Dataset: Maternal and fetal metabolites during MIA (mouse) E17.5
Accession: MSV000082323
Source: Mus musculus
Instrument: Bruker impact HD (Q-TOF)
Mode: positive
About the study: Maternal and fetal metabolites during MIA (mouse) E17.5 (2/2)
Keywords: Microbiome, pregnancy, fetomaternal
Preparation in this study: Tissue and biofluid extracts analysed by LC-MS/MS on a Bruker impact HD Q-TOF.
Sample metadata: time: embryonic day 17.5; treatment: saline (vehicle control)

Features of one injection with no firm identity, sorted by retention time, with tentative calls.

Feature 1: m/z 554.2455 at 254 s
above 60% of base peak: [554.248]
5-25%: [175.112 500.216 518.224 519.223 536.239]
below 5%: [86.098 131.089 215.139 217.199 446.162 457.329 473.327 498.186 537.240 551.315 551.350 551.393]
Precursor loses 2 H2O to 518.224.

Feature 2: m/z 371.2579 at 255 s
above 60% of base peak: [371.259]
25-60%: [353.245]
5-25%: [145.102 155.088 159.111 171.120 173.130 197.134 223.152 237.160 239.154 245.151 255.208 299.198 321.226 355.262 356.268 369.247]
Composition C24H35O3+; not identified further. May be an in-source fragment.

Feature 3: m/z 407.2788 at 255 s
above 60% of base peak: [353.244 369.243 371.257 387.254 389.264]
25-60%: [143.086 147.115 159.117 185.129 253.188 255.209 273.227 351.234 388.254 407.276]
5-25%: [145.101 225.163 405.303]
Precursor loses 2 H2O to 371.257. Low-mass fragments fit 159.117 C12H15+, 145.101 C11H13+.

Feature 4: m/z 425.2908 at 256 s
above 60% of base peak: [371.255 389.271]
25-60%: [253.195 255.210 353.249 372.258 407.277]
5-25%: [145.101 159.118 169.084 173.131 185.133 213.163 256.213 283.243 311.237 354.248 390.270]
Composition C24H41O6+; not identified further. A better scan would help confirm this.

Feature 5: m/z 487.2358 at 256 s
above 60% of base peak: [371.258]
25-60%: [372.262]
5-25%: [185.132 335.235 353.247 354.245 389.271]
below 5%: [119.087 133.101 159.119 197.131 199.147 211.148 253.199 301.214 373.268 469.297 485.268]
Assigned ions: 211.148 C16H19+, 185.132 C14H17+, 133.101 C10H13+. Ion formula probably C24H39O8S+.

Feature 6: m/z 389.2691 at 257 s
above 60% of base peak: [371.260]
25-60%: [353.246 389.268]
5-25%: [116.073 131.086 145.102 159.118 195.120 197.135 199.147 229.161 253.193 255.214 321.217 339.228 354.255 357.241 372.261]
Fragments: 353.246 C24H33O2+, 199.147 C15H19+, 131.086 C10H11+. Composition C24H37O4+; not identified further. May be an in-source fragment.

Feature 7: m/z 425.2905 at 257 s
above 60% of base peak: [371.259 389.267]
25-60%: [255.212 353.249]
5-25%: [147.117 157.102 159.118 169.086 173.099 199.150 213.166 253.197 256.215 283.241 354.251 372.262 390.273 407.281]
Assigned ions: 389.267 C24H37O4+, 371.259 C24H35O3+, 353.249 C24H33O2+, 283.241 C21H31+, 157.102 C12H13+, 147.117 C11H15+. Likely formula C24H40O6 ([M+H]+, ion C24H41O6+).

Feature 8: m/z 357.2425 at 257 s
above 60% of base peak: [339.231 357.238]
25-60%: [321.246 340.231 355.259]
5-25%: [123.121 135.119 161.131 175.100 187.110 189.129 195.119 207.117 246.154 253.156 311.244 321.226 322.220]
Precursor loses H2O to 339.231.

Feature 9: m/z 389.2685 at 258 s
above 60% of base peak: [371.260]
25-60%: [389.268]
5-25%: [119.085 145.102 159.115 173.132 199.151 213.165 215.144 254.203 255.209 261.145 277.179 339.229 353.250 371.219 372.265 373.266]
Peaks explained: 277.179 C17H25O3+, 173.132 C13H17+, 145.102 C11H13+, 119.085 C9H11+. Composition C24H37O4+; not identified further. May be an in-source fragment.

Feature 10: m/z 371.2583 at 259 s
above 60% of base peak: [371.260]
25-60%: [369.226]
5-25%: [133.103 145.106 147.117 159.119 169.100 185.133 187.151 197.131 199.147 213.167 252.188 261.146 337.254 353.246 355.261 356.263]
Assigned ions: 353.246 C24H33O2+, 185.133 C14H17+. Composition C24H35O3+; not identified further. May be an in-source fragment.

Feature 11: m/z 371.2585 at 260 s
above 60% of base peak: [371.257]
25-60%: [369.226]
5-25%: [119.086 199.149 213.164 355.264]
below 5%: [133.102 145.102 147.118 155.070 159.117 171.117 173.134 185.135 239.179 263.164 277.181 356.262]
Composition C24H35O3+; not identified further. May be an in-source fragment.

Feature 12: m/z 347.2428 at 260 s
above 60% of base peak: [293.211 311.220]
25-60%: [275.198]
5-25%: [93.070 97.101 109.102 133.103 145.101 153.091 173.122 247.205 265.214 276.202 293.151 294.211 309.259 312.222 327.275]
Likely formula C18H34O6 ([M+H]+, ion C18H35O6+). A better scan would help confirm this.
Structure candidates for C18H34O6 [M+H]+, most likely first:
Phloionic acid, O=C(O)CCCCCCCC(O)C(O)CCCCCCCC(=O)O (0.31)
CCCCCC(O)C(O)C1OC1C(O)CCCCCCCC(=O)O (0.04)
other (0.65)

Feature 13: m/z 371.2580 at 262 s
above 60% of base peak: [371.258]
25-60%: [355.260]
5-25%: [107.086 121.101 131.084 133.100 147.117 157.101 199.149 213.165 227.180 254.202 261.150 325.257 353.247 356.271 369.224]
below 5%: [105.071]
Composition C24H35O3+; not identified further. A better scan would help confirm this.

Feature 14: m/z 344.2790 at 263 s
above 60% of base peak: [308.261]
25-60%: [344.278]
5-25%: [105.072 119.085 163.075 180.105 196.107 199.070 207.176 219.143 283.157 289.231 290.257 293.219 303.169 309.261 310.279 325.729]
Peaks explained: 163.075 C10H11O2+, 119.085 C9H11+. Ion formula probably C19H38NO4+. Some main peaks are unassigned, so the spectrum may be mixed.

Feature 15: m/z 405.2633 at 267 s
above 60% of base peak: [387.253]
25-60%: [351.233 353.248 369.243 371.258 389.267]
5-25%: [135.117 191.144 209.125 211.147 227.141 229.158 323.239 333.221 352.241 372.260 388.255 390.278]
Fragment formulas: 387.253 C24H35O4+, 369.243 C24H33O3+, 333.221 C24H29O+. Likely formula C24H36O5 ([M+H]+, ion C24H37O5+).
Structure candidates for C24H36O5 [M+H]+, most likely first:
3alpha-Hydroxy-1,7-dioxo-5beta-cholan-24-oic Acid, CC(CCC(=O)O)C1CCC2C3C(=O)CC4CC(O)CC(=O)C4(C)C3CCC12C (0.05)
CC(CCC(=O)O)C1CCC2C3C(=O)C(O)C4CC(=O)CCC4(C)C3CCC12C (0.05)
other (0.90)

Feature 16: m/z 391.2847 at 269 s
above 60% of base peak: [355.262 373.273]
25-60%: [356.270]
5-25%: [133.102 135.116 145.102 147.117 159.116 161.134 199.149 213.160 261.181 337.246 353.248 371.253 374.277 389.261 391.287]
Ion formula probably C24H39O4+. A better scan would help confirm this.

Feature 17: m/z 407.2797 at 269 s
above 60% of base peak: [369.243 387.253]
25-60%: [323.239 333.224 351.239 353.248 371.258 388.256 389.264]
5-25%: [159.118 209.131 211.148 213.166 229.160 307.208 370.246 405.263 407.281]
Composition C24H39O5+; not identified further. A better scan would help confirm this.

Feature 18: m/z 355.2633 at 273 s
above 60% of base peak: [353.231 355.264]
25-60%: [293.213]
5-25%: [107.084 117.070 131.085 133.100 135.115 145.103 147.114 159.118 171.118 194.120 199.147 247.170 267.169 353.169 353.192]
Composition C24H35O2+; not identified further. A better scan would help confirm this.

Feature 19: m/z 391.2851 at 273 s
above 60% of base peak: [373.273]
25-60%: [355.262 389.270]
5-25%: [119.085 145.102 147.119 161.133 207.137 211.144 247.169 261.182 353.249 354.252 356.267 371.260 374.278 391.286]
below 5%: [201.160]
Assigned ions: 373.273 C24H37O3+, 355.262 C24H35O2+. Tentatively cholic acid, CC(CCC(=O)O)C1CCC2C3C(O)CC4CC(O)CCC4(C)C3CC(O)C12C or a related isomer (C24H40O5, [M+H-H2O]+). Likely class: Steroids and steroid derivatives.
Structure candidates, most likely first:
3beta-Hydroxy-11-oxo-5beta-cholan-24-oic Acid, CC(CCC(=O)O)C1CCC2C3CCC4CC(O)CCC4(C)C3C(=O)CC12C as [M+H]+ (0.06)
cholic acid, CC(CCC(=O)O)C1CCC2C3C(O)CC4CC(O)CCC4(C)C3CC(O)C12C as [M+H-H2O]+ (0.04)
3a,7k-chenodeoxy-cholic-acid, CC(CCC(=O)O)C1CCC2C3C(=O)CC4CC(O)CCC4(C)C3CCC12C as [M+H]+ (0.04)
other (0.86)

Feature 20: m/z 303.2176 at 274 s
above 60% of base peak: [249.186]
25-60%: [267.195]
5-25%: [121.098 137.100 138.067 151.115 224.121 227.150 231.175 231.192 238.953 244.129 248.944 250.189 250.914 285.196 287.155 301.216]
Ion formula probably C16H31O5+. A better scan would help confirm this.

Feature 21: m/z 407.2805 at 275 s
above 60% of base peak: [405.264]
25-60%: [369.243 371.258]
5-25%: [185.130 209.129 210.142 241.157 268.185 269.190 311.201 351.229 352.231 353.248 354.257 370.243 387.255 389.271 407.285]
Composition C24H39O5+; not identified further. A better scan would help confirm this.

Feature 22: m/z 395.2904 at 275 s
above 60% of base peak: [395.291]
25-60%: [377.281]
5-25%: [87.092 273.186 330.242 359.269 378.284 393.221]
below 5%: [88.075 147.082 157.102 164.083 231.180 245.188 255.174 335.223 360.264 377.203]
Candidate ion formulas, none certain: C22H39N2O4+ 0.94. Top candidate: [M+H]+ of C22H38N2O4. Assuming C22H39N2O4+: fragments: 377.281 C22H37N2O3+, 359.269 C22H35N2O2+, 330.242 C21H32NO2+, 87.092 C4H11N2+. Precursor loses H2O to 377.281, 2 H2O to 359.269.

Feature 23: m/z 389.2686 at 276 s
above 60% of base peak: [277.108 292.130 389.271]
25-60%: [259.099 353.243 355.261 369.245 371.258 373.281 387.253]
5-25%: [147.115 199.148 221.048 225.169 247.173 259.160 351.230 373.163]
Precursor loses H2O to 371.258.

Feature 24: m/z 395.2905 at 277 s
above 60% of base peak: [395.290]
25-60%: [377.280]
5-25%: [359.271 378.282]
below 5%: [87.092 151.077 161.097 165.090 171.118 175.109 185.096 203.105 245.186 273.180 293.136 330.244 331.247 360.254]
Candidate ion formulas, none certain: C22H39N2O4+ 0.86; C20H44O5P+ 0.11. Top candidate: [M+H]+ of C22H38N2O4. Assuming C22H39N2O4+: assigned ions: 377.280 C22H37N2O3+, 360.254 C22H34NO3+, 359.271 C22H35N2O2+. Precursor loses H2O to 377.280, H2O + NH3 to 360.254, 2 H2O to 359.271.

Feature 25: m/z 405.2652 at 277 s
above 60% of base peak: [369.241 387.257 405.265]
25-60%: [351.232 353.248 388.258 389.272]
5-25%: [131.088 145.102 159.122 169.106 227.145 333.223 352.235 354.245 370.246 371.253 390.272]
Composition C24H37O5+; not identified further. A better scan would help confirm this.
